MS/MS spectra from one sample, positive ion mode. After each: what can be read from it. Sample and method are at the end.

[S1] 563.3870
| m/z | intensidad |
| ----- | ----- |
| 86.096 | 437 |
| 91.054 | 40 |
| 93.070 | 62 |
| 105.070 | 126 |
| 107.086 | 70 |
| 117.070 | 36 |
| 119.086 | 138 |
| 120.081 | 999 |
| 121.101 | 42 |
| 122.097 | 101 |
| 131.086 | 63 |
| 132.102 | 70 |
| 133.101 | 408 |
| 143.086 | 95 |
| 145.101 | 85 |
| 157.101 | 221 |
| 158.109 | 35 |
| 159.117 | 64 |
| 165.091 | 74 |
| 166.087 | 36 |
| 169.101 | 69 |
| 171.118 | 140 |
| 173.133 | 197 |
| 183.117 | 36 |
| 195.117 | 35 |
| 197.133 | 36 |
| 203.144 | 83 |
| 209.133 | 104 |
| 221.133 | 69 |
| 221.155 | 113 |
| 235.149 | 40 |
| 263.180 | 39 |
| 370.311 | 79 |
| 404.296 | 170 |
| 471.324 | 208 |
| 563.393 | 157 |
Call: Small ions: 173.133 C13H17+, 171.118 C13H15+, 169.101 C13H13+, 165.091 C10H13O2+, 159.117 C12H15+, 143.086 C11H11+, 132.102 C6H14NO2+, 131.086 C10H11+, 122.097 C8H12N+, 120.081 C8H10N+, 119.086 C9H11+, 107.086 C8H11+, 105.070 C8H9+, 93.070 C7H9+, 86.096 C5H12N+. Possible markers: 120.081 (phenylalanine immonium), 86.096 (leucine or isoleucine immonium). RT = 657 s

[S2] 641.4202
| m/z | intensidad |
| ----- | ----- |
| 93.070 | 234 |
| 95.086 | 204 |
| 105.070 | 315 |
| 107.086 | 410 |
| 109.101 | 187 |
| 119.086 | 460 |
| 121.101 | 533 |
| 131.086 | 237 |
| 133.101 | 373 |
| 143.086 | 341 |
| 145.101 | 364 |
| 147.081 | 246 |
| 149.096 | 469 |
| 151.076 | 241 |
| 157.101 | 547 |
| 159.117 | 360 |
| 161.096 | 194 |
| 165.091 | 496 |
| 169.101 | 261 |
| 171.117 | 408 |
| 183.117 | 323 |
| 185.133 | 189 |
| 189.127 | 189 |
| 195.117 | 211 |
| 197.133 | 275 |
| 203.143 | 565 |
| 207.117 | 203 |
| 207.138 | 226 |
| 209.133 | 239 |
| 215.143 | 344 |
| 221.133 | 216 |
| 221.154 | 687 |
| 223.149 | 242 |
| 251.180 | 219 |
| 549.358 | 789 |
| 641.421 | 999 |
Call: Small ions: 171.117 C13H15+, 169.101 C13H13+, 159.117 C12H15+, 151.076 C9H11O2+, 149.096 C10H13O+, 143.086 C11H11+, 131.086 C10H11+, 121.101 C9H13+, 119.086 C9H11+, 109.101 C8H13+, 107.086 C8H11+, 105.070 C8H9+, 95.086 C7H11+, 93.070 C7H9+. RT = 657 s

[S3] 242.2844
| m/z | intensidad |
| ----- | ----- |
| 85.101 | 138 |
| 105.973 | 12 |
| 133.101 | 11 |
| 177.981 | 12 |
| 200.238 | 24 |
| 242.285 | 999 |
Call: Small ions: 85.101 C6H13+. RT = 658 s

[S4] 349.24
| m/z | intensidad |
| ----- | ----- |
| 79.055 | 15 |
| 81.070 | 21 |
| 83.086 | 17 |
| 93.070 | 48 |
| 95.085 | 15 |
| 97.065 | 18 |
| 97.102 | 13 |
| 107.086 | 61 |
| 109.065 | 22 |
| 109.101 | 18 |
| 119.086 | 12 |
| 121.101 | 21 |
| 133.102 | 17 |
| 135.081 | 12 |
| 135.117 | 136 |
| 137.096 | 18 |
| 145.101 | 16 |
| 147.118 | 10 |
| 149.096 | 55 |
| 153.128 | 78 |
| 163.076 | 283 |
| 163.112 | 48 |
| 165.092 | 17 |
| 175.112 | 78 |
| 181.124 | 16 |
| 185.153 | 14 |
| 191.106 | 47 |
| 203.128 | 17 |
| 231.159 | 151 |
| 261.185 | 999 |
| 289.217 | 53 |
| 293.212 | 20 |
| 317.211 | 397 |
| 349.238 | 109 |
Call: Small ions: 153.128 C10H17O+, 149.096 C10H13O+, 135.117 C10H15+, 107.086 C8H11+. RT = 660 s

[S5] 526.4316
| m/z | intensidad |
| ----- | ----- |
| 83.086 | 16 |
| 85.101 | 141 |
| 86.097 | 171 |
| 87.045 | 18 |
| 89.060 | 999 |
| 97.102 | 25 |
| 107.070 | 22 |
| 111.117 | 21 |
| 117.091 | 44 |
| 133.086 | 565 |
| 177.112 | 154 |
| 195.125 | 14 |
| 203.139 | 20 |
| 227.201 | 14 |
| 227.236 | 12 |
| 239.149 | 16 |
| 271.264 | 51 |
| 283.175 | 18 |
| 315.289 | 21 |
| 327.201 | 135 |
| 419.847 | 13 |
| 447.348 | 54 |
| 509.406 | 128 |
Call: Small ions: 89.060 C4H9O2+, 86.097 C5H12N+, 85.101 C6H13+. Possible markers: 89.060 (polyethylene glycol unit), 86.097 (leucine or isoleucine immonium). RT = 666 s

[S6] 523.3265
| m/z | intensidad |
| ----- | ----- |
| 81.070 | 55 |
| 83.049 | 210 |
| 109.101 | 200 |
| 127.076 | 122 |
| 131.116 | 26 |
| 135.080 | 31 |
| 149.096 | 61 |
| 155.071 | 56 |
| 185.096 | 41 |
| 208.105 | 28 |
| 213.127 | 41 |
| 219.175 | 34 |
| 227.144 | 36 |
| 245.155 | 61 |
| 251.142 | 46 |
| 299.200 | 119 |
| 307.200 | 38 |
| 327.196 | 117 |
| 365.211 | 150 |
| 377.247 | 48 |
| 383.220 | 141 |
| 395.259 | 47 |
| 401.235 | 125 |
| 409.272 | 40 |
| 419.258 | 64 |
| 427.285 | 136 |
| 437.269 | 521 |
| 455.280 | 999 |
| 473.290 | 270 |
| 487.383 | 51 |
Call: Small ions: 155.071 C8H11O3+, 149.096 C10H13O+, 127.076 C7H11O2+, 109.101 C8H13+, 83.049 C5H7O+, 81.070 C6H9+. RT = 666 s

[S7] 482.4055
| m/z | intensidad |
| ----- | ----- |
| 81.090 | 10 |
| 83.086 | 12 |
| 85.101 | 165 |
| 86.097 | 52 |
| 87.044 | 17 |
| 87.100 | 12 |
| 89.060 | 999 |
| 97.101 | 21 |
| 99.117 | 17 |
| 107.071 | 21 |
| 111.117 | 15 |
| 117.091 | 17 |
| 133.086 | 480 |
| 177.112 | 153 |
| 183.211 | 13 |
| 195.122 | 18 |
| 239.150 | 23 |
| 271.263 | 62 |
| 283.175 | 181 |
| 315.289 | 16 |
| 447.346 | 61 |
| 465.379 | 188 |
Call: Small ions: 89.060 C4H9O2+, 86.097 C5H12N+, 85.101 C6H13+. Possible markers: 89.060 (polyethylene glycol unit). RT = 667 s

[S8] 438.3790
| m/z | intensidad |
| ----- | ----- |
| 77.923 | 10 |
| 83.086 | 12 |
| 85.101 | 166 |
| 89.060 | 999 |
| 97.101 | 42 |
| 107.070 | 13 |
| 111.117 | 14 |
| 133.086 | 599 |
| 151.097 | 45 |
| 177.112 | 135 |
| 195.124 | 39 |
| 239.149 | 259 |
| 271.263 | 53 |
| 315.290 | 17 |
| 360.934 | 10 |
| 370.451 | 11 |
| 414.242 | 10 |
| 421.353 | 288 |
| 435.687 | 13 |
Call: Small ions: 89.060 C4H9O2+, 85.101 C6H13+. Possible markers: 89.060 (polyethylene glycol unit). RT = 667 s

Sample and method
Source given for the study: environmental samples
Mass spectrometer: Q Exactive
Material: seawater dissolved organic matter
Latitude and longitude as deposited: 34.85 N, 121.42 W
Method: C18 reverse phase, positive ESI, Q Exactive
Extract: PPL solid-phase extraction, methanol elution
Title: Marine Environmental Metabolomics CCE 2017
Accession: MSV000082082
